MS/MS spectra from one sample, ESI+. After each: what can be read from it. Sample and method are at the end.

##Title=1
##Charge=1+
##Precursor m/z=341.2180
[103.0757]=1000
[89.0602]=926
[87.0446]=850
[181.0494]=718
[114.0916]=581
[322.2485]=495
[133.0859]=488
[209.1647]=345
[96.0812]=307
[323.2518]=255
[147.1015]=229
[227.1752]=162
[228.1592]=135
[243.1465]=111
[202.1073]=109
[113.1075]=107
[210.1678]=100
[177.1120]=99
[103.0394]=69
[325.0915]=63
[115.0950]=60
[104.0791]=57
Ion formula probably C15H33O8+. Retention 2.2 min.
Annotated peaks: 87.0446: C4H7O2+; 89.0602: C4H9O2+; 103.0394: C4H7O3+; 103.0757: C5H11O2+; 147.1015: C7H15O3+; 177.1120: C8H17O4+
Ranked candidates for C15H32O8 [M+H]+: COCCOCCOCCOCCOCCOCCOCCO, p=34%; something else, p=66%

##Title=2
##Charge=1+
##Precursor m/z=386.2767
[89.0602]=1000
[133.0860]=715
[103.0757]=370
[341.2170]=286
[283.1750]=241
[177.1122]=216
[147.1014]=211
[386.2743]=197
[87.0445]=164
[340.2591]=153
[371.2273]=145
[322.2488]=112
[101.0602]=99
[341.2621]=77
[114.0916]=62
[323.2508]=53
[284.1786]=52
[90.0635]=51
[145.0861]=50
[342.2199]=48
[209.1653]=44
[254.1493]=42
Ion formula probably C17H40NO8+. Retention 2.2 min.
Annotated peaks: 87.0445: C4H7O2+; 89.0602: C4H9O2+; 101.0602: C5H9O2+; 103.0757: C5H11O2+; 145.0861: C7H13O3+; 147.1014: C7H15O3+; 177.1122: C8H17O4+; 283.1750: C12H27O7+; 341.2170: C15H33O8+; 386.2743: C17H40NO8+ (precursor)

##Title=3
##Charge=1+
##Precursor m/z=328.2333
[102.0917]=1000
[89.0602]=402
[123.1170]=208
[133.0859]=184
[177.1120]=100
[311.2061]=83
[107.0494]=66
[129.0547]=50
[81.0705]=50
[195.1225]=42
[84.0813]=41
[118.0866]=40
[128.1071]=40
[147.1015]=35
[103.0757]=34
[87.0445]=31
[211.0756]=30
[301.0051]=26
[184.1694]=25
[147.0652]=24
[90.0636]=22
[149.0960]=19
Ion formula probably C14H34NO7+. This scan alone may not settle the call. Retention 2.2 min.
Annotated peaks: 81.0705: C6H9+; 89.0602: C4H9O2+; 107.0494: C7H7O+; 123.1170: C9H15+; 129.0547: C6H9O3+; 177.1120: C8H17O4+; 195.1225: C8H19O5+; 311.2061: C14H31O7+

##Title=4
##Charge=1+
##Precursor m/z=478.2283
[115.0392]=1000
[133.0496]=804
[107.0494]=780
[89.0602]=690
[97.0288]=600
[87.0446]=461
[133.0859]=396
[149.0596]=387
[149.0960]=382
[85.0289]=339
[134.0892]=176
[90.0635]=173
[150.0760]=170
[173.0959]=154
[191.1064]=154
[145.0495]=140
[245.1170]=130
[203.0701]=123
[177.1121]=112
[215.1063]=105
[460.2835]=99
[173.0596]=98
Tentatively CC(CCc1ccc(O)cc1)OC1OC(COC2OCC(O)(CO)C2O)C(O)C(O)C1O or a related isomer (C21H32O11, [M+NH4]+). Likely class: Fatty Acyls. Retention 2.2 min.
Annotated peaks: 85.0289: C4H5O2+; 87.0446: C4H7O2+; 89.0602: C4H9O2+; 97.0288: C5H5O2+; 107.0494: C7H7O+; 115.0392: C5H7O3+; 133.0496: C5H9O4+; 145.0495: C6H9O4+; 149.0596: C9H9O2+; 149.0960: C10H13O+; 150.0760: C5H12NO4+; 173.0596: C11H9O2+; 173.0959: C12H13O+; 177.1121: C8H17O4+; 191.1064: C12H15O2+; 203.0701: C12H11O3+; 215.1063: C14H15O2+; 245.1170: C15H17O3+
Ranked candidates for C21H32O11 [M+NH4]+: CC(CCc1ccc(O)cc1)OC1OC(COC2OCC(O)(CO)C2O)C(O)C(O)C1O, p=62%; CC(CCc1ccc(O)cc1)OC1OC(COC2OC(CO)C(O)C2O)C(O)C(O)C1O, p=6%; CC(CCc1ccc(O)cc1)OC1OC(COC2OCC(O)C(O)C2O)C(O)C(O)C1O, p=3%; something else, p=29%

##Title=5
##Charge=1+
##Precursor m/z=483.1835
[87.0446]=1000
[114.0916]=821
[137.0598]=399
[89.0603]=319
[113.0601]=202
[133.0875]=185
C21H32NaO11+; most likely C21H32O11 as [M+Na]+. No structure assigned. This scan alone may not settle the call. Retention 2.2 min.
Annotated peaks: 87.0446: C4H7O2+; 89.0603: C4H9O2+; 113.0601: C6H9O2+; 137.0598: C8H9O2+

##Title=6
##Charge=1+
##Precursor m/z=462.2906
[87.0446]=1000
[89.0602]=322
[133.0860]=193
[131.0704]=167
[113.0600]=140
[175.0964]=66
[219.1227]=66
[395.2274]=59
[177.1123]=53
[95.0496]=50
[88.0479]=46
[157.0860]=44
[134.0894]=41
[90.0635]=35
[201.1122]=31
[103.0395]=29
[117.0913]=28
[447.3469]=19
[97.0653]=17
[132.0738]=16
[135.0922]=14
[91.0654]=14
C19H44NO11+; most likely C19H40O11 as [M+NH4]+. No structure assigned. Likely class: Organooxygen compounds. Retention 2.2 min.
Annotated peaks: 87.0446: C4H7O2+; 89.0602: C4H9O2+; 95.0496: C6H7O+; 113.0600: C6H9O2+; 131.0704: C6H11O3+; 157.0860: C8H13O3+; 175.0964: C8H15O4+; 177.1123: C8H17O4+; 219.1227: C10H19O5+; 395.2274: C18H35O9+
Ranked candidates for C19H40O11 [M+NH4]+: COC(O)COCCOCCOCCOCCOCCOCCOCCOCCO, p=18%; OCCOCCOCCOCCOCCOCCOCCOCCOCCOCO, p=5%; something else, p=77%

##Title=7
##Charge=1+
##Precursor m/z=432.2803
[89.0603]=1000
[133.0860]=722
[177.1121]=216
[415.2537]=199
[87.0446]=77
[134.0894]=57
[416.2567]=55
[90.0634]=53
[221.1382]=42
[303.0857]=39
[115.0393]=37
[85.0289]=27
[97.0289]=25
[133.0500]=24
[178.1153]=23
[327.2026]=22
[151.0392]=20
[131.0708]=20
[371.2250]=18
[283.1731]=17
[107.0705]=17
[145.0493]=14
[M+NH4]+ of C18H38O10, probably Nonaethylene glycol, OCCOCCOCCOCCOCCOCCOCCOCCOCCO. Retention 2.2 min.
Annotated peaks: 87.0446: C4H7O2+; 89.0603: C4H9O2+ (piece *CCOCCO); 177.1121: C8H17O4+ (piece *CCOCCOCCOCCO); 221.1382: C10H21O5+ (piece *CCOCCOCCOCCOCCO); 415.2537: C18H39O10+
Ranked candidates for C18H38O10 [M+NH4]+: Nonaethylene glycol, OCCOCCOCCOCCOCCOCCOCCOCCOCCO, p=87%; something else, p=13%

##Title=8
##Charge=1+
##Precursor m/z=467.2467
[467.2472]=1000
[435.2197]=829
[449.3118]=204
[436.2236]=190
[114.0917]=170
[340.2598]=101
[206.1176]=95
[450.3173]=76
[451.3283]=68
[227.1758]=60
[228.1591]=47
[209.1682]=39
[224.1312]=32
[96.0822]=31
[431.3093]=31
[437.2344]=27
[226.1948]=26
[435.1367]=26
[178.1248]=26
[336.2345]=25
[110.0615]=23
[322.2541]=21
C19H40NaO11+; most likely C19H40O11 as [M+Na]+. No structure assigned. This ion alone may not settle the call. Retention 2.2 min.
Annotated peaks: 435.2197: C18H36NaO10+; 467.2472: C19H40NaO11+ (precursor)

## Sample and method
Listed for the study as a whole: Homo sapiens, environmental samples
Mass spectrometer: Orbitrap (Q-Exactive)
Preparation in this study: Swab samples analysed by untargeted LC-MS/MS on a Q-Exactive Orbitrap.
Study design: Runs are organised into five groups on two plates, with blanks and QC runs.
Material: swab
Repository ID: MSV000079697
